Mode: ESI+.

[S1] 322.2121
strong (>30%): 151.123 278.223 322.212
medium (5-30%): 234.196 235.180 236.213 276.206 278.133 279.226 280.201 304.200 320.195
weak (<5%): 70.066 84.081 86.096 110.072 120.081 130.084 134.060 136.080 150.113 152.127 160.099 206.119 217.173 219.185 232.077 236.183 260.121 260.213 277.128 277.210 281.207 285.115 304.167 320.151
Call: Tentative composition C17H28N3O3+. This scan alone may not settle the call. Confidence 0.88. Eluted at 160 s.
Peaks: 322.212 = C17H28N3O3+ precursor; 304.200 = C17H26N3O2+ loss of H2O; 280.201 = C15H26N3O2+ loss of C2H2O; 278.223 = C16H28N3O+ loss of CO2; 276.206 = C16H26N3O+ loss of CH2O2; 236.213 = C14H26N3+ loss of C3H2O3; 235.180 = C14H23N2O+ loss of C3H5NO2; 234.196 = C14H24N3+ loss of C3H4O3; 219.185 = C14H23N2+ loss of C3H5NO3; 206.119 = C12H16NO2+ loss of C5H12N2O; 151.123 = C9H15N2+ loss of C8H13NO3; 150.113 = C6H16NO3+ loss of C11H12N2; 120.081 = C8H10N+; 86.096 = C5H12N+; 84.081 = C5H10N+

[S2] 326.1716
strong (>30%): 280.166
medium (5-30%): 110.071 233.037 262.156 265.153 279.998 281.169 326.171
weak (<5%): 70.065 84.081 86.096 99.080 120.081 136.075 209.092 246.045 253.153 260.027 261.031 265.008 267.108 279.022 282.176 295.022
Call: Tentative composition C15H24N3O5+. This scan alone may not settle the call. Confidence 0.81. Eluted at 155 s.
Peaks: 326.171 = C15H24N3O5+ precursor; 280.166 = C14H22N3O3+ loss of CH2O2; 265.153 = C14H21N2O3+ loss of CH3NO2; 262.156 = C14H20N3O2+ loss of CH2O2 + H2O; 110.071 = C5H8N3+
Possible structures for C15H23N3O5 [M+H]+ (probability): O=C(O)CCCCCCCC(=O)NC(Cc1cnc[nH]1)C(=O)O (in silico), p=0.13; other, p=0.87

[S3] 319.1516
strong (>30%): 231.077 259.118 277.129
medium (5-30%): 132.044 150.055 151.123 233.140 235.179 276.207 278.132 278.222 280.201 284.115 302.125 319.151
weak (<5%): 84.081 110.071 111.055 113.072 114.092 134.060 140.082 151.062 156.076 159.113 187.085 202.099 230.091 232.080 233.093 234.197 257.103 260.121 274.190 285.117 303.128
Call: Tentative composition C14H19N6O3+. This scan alone may not settle the call. Confidence 0.73. Eluted at 162 s.
Peaks: 319.151 = C14H19N6O3+ precursor; 302.125 = C14H16N5O3+ loss of NH3; 284.115 = C14H14N5O2+ loss of H2O + NH3; 277.129 = C13H17N4O3+ loss of CH2N2; 259.118 = C13H15N4O2+ loss of CH4N2O; 257.103 = C13H13N4O2+ loss of CH6N2O; 233.140 = C12H17N4O+ loss of C2H2N2O2; 231.077 = C12H11N2O3+ loss of C2H8N4; 187.085 = C11H11N2O+ loss of C3H8N4O2; 151.123 = C9H15N2+ loss of C5H4N4O3; 150.055 = C8H8NO2+ loss of C6H11N5O; 140.082 = C6H10N3O+ loss of C8H9N3O2; 132.044 = C8H6NO+ loss of C6H13N5O2; 111.055 = C5H7N2O+

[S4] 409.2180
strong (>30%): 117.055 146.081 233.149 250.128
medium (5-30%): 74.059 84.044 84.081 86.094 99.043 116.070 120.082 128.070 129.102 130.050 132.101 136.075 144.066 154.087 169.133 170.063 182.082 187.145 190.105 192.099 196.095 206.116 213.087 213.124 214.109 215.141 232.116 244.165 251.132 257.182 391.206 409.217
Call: Ion C17H33N2O9+, likely [M+H]+ of C17H32N2O9; structure open. Confidence 0.83. Eluted at 161 s.
Peaks: 409.217 = C17H33N2O9+ precursor; 391.206 = C17H31N2O8+ loss of H2O; 257.182 = C13H25N2O3+ loss of C4H8O6; 250.128 = C10H20NO6+ loss of C7H13NO3; 233.149 = C10H21N2O4+ loss of C7H12O5; 232.116 = C10H18NO5+ loss of C7H15NO4; 215.141 = C15H19O+ loss of C2H14N2O8; 213.087 = C9H13N2O4+ loss of C8H20O5; 206.116 = C12H16NO2+; 196.095 = C10H14NO3+; 192.099 = C11H14NO2+; 190.105 = C8H16NO4+; 169.133 = C9H17N2O+; 154.087 = C8H12NO2+; 146.081 = C6H12NO3+; 144.066 = C6H10NO3+; 136.075 = C8H10NO+; 132.101 = C6H14NO2+; 130.050 = C5H8NO3+; 129.102 = C6H13N2O+; 128.070 = C6H10NO2+; 120.082 = C8H10N+; 117.055 = C5H9O3+; 116.070 = C5H10NO2+; 99.043 = C5H7O2+; 84.081 = C5H10N+; 84.044 = C4H6NO+; 74.059 = C3H8NO+

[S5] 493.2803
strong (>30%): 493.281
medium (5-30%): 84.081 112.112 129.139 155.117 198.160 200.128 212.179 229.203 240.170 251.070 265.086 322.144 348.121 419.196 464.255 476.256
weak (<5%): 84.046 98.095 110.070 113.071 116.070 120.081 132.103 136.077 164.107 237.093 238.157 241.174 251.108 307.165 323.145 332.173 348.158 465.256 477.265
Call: [M+H]+ of C28H36N4O4; a weak lead is O=C1C2c3cc(ccc3OC2c2ccc(O)cc2)C2CC(O)=NCCCN1CCCCNCCCN2 or something close to it. Confidence 0.51. Eluted at 153 s.
Peaks: 493.281 = C28H37N4O4+ precursor; 476.256 = C28H34N3O4+ loss of NH3; 464.255 = C27H34N3O4+ loss of CH3N; 419.196 = C25H27N2O4+ loss of C3H10N2; 348.158 = C22H22NO3+ loss of C6H15N3O; 348.121 = C21H18NO4+ loss of C7H19N3; 332.173 = C21H22N3O+ loss of C7H15NO3; 322.144 = C20H20NO3+ loss of C8H17N3O; 265.086 = C17H13O3+; 251.108 = C17H15O2+; 251.070 = C16H11O3+; 240.170 = C12H22N3O2+; 238.157 = C17H20N+; 229.203 = C11H25N4O+; 200.128 = C10H18NO3+; 198.160 = C10H20N3O+; 164.107 = C10H14NO+; 155.117 = C8H15N2O+; 132.103 = C6H14NO2+; 129.139 = C7H17N2+; 120.081 = C8H10N+; 116.070 = C5H10NO2+; 113.071 = C5H9N2O+; 112.112 = C7H14N+; 110.070 = C5H8N3+; 98.095 = C6H12N+; 84.081 = C5H10N+
Possible structures for C28H36N4O4 [M+H]+ (probability): O=C1C2c3cc(ccc3OC2c2ccc(O)cc2)C2CC(O)=NCCCN1CCCCNCCCN2, p=0.42; O=C1CC2NCCCNCCCCN(CCCN1)C(=O)C1c3c(cccc32)OC1c1ccc(O)cc1, p=0.13; O=C1CC2NCCCNCCCCN(CCCN1)C(=O)C=Cc1ccc(O)c(c1)Oc1ccc2cc1, p=0.06; other, p=0.39

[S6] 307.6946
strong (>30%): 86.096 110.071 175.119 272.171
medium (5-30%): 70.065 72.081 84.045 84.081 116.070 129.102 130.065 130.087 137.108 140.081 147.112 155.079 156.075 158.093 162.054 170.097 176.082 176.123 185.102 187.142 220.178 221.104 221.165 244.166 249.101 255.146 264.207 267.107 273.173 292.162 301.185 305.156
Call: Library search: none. No formula scored well. Fragments with one fitting formula: 86.096 C5H12N+, 84.081 C5H10N+, 84.045 C4H6NO+, 72.081 C4H10N+, 70.065 C4H8N+. Possible markers: 86.096 (leucine or isoleucine immonium). Eluted at 162 s.

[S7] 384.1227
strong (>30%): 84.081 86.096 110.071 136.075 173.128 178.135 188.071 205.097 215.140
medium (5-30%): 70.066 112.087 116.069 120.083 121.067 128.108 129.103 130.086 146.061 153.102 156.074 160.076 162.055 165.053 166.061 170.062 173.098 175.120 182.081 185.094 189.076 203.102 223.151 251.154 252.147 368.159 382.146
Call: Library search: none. Tentative formulas, best first: C16H22N3O6S+, score 0.14. Fragments with one fitting formula: 128.108 C7H14NO+, 116.069 C5H10NO2+, 86.096 C5H12N+, 84.081 C5H10N+, 70.066 C4H8N+. Possible markers: 86.096 (leucine or isoleucine immonium), 84.081 (lysine or pipecolate immonium), 70.066 (proline immonium). Eluted at 166 s.

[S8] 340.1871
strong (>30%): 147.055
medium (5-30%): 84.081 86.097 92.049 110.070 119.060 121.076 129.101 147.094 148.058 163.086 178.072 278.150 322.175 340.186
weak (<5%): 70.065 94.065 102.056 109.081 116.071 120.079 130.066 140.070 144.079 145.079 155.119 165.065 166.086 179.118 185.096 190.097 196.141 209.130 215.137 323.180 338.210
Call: Tentative composition C16H26N3O5+. This scan alone may not settle the call. Confidence 0.70. Eluted at 155 s.
Peaks: 340.186 = C16H26N3O5+ precursor; 322.175 = C16H24N3O4+ loss of H2O; 278.150 = C14H20N3O3+ loss of C2H6O2; 163.086 = C9H11N2O+ loss of C7H15NO4; 147.055 = C8H7N2O+ loss of C8H19NO4; 129.101 = C6H13N2O+; 121.076 = C7H9N2+; 120.079 = C8H10N+; 119.060 = C7H7N2+; 110.070 = C5H8N3+; 94.065 = C6H8N+; 92.049 = C6H6N+; 86.097 = C5H12N+; 84.081 = C5H10N+

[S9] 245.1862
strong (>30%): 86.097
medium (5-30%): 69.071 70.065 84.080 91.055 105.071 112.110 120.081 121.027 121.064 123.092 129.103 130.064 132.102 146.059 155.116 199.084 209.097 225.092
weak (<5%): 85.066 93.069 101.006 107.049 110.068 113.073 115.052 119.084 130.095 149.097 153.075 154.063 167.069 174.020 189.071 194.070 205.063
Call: Tentative composition C12H25N2O3+. Confidence 0.54. Eluted at 151 s.
Peaks: 155.116 = C8H15N2O+ loss of C4H10O2; 132.102 = C6H14NO2+ loss of C6H11NO; 130.064 = C9H8N+ loss of C3H17NO3; 129.103 = C6H13N2O+ loss of C6H12O2; 123.092 = C7H11N2+ loss of C5H14O3; 121.064 = C8H9O+ loss of C4H16N2O2; 121.027 = C7H5O2+ loss of C5H20N2O; 120.081 = C8H10N+ loss of C4H15NO3; 119.084 = C9H11+ loss of C3H14N2O3; 115.052 = C9H7+ loss of C3H18N2O3; 112.110 = C7H14N+ loss of C5H11NO3; 107.049 = C7H7O+ loss of C5H18N2O2; 105.071 = C8H9+ loss of C4H16N2O3; 91.055 = C7H7+ loss of C5H18N2O3; 86.097 = C5H12N+ loss of C7H13NO3; 84.080 = C5H10N+ loss of C7H15NO3; 70.065 = C4H8N+ loss of C8H17NO3; 69.071 = C5H9+ loss of C7H16N2O3

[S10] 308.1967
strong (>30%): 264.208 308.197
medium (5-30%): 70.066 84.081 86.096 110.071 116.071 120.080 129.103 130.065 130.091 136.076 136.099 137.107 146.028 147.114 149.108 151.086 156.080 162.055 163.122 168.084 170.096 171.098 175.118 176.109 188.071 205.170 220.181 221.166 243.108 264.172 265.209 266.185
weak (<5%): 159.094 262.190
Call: Tentative composition C16H26N3O3+. This scan alone may not settle the call. Confidence 0.74. Eluted at 165 s.
Peaks: 308.197 = C16H26N3O3+ precursor; 266.185 = C14H24N3O2+ loss of C2H2O; 264.208 = C15H26N3O+ loss of CO2; 264.172 = C14H22N3O2+ loss of C2H4O; 262.190 = C15H24N3O+ loss of CH2O2; 221.166 = C13H21N2O+ loss of C3H5NO2; 220.181 = C13H22N3+ loss of C3H4O3; 205.170 = C13H21N2+ loss of C3H5NO3; 163.122 = C10H15N2+ loss of C6H11NO3; 162.055 = C9H8NO2+ loss of C7H18N2O; 156.080 = C11H10N+ loss of C5H16N2O3; 151.086 = C8H11N2O+ loss of C8H15NO2; 149.108 = C9H13N2+ loss of C7H13NO3; 147.114 = C6H15N2O2+ loss of C10H11NO; 137.107 = C8H13N2+ loss of C8H13NO3; 136.076 = C8H10NO+ loss of C8H16N2O2; 130.065 = C9H8N+ loss of C7H18N2O3; 129.103 = C6H13N2O+ loss of C10H13NO2; 120.080 = C8H10N+ loss of C8H16N2O3; 116.071 = C5H10NO2+ loss of C11H16N2O; 110.071 = C5H8N3+ loss of C11H18O3; 86.096 = C5H12N+; 84.081 = C5H10N+; 70.066 = C4H8N+

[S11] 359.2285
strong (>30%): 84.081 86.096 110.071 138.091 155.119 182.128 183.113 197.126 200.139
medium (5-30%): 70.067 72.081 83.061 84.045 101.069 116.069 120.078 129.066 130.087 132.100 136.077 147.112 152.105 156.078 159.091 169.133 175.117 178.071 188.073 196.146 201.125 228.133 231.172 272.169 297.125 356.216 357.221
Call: [M+H]+ of C16H30N4O5; a weak lead is Gln-Val-Leu, CC(C)CC(NC(=O)C(NC(=O)C(N)CCC(N)=O)C(C)C)C(=O)O or something close to it. Confidence 0.50. Eluted at 163 s.
Peaks: 228.133 = C10H18N3O3+ loss of C6H13NO2; 201.125 = C14H17O+ loss of C2H14N4O4; 200.139 = C9H18N3O2+ loss of C7H13NO3; 197.126 = C10H17N2O2+ loss of C6H14N2O3; 183.113 = C9H15N2O2+ loss of C7H16N2O3; 182.128 = C9H16N3O+ loss of C7H15NO4; 178.071 = C6H12NO5+ loss of C10H19N3; 175.117 = C6H15N4O2+ loss of C10H16O3; 169.133 = C9H17N2O+ loss of C7H14N2O4; 159.091 = C10H11N2+; 155.119 = C8H15N2O+; 152.105 = C9H14NO+; 147.112 = C6H15N2O2+; 138.091 = C8H12NO+; 130.087 = C6H12NO2+; 129.066 = C5H9N2O2+; 110.071 = C5H8N3+; 101.069 = C4H9N2O+; 86.096 = C5H12N+; 84.081 = C5H10N+; 84.045 = C4H6NO+; 83.061 = C4H7N2+; 72.081 = C4H10N+
Possible structures for C16H30N4O5 [M+H]+ (probability): Gln-Val-Leu, CC(C)CC(NC(=O)C(NC(=O)C(N)CCC(N)=O)C(C)C)C(=O)O, p=0.28; Gln-Val-Ile, CCC(C)C(NC(=O)C(NC(=O)C(N)CCC(N)=O)C(C)C)C(=O)O, p=0.08; other, p=0.64

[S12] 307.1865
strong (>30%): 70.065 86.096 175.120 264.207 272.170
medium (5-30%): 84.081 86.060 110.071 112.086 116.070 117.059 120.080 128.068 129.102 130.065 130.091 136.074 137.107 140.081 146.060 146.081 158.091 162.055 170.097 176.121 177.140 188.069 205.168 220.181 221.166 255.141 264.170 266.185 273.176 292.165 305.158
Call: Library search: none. Tentative formulas, best first: C14H23N6O2+, score 0.08. Fragments with one fitting formula: 137.107 C8H13N2+, 116.070 C5H10NO2+, 86.096 C5H12N+, 86.060 C4H8NO+, 84.081 C5H10N+, 70.065 C4H8N+. Possible markers: 86.096 (leucine or isoleucine immonium), 84.081 (lysine or pipecolate immonium), 70.065 (proline immonium). Eluted at 163 s.

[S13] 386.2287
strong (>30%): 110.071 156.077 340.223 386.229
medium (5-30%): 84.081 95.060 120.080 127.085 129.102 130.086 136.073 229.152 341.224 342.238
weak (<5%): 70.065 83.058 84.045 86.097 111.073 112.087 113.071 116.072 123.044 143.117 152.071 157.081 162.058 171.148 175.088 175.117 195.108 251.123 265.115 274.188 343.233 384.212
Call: Tentative composition C18H32N3O6+. This scan alone may not settle the call. Confidence 0.86. Eluted at 157 s.
Peaks: 386.229 = C18H32N3O6+ precursor; 342.238 = C17H32N3O4+ loss of CO2; 340.223 = C17H30N3O4+ loss of CH2O2; 251.123 = C9H19N2O6+ loss of C9H13N; 229.152 = C11H21N2O3+ loss of C7H11NO3; 175.088 = C10H11N2O+; 171.148 = C9H19N2O+; 156.077 = C6H10N3O2+; 152.071 = C8H10NO2+; 143.117 = C7H15N2O+; 136.073 = C8H10NO+; 130.086 = C6H12NO2+; 129.102 = C6H13N2O+; 127.085 = C6H11N2O+; 123.044 = C7H7O2+; 120.080 = C8H10N+; 113.071 = C5H9N2O+; 112.087 = C5H10N3+; 110.071 = C5H8N3+; 95.060 = C5H7N2+; 86.097 = C5H12N+; 84.081 = C5H10N+; 84.045 = C4H6NO+; 83.058 = C4H7N2+; 70.065 = C4H8N+

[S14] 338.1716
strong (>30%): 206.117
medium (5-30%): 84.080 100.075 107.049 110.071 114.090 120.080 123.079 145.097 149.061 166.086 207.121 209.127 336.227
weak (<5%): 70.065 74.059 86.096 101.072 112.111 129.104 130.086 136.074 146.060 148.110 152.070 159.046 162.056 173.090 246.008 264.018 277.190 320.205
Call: Ion C16H24N3O5+, likely [M+H]+ of C16H23N3O5; structure open. Confidence 0.85. Eluted at 149 s.
Peaks: 209.127 = C11H17N2O2+ loss of C5H7NO3; 206.117 = C12H16NO2+ loss of C4H8N2O3; 166.086 = C9H12NO2+ loss of C7H12N2O3; 162.056 = C9H8NO2+ loss of C7H16N2O3; 152.070 = C8H10NO2+ loss of C8H14N2O3; 149.061 = C9H9O2+ loss of C7H15N3O3; 145.097 = C6H13N2O2+ loss of C10H11NO3; 123.079 = C8H11O+; 120.080 = C8H10N+; 114.090 = C6H12NO+; 110.071 = C5H8N3+; 107.049 = C7H7O+; 100.075 = C5H10NO+; 84.080 = C5H10N+; 74.059 = C3H8NO+

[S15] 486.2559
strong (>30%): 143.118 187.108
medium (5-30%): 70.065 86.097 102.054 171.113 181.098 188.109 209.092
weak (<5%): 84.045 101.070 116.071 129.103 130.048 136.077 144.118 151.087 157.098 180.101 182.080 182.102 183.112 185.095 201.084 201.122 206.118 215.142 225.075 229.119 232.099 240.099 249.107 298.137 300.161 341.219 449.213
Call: Ion C21H36N5O8+, likely [M+H]+ of C21H35N5O8; structure open. This scan alone may not settle the call. Confidence 0.84. Eluted at 154 s.
Peaks: 209.092 = C10H13N2O3+; 206.118 = C12H16NO2+; 187.108 = C8H15N2O3+; 183.112 = C9H15N2O2+; 182.080 = C9H12NO3+; 181.098 = C9H13N2O2+; 171.113 = C8H15N2O2+; 143.118 = C7H15N2O+; 136.077 = C8H10NO+; 129.103 = C6H13N2O+; 116.071 = C5H10NO2+; 102.054 = C4H8NO2+; 86.097 = C5H12N+; 70.065 = C4H8N+

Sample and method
Organism or sample type: Mus musculus
Mass spectrometer: maXis
Preparation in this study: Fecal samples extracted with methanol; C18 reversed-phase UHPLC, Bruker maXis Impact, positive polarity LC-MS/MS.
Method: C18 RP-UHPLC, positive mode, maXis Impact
Material: feces
Extract: methanol
Study: SEED Mouse Fecal
MassIVE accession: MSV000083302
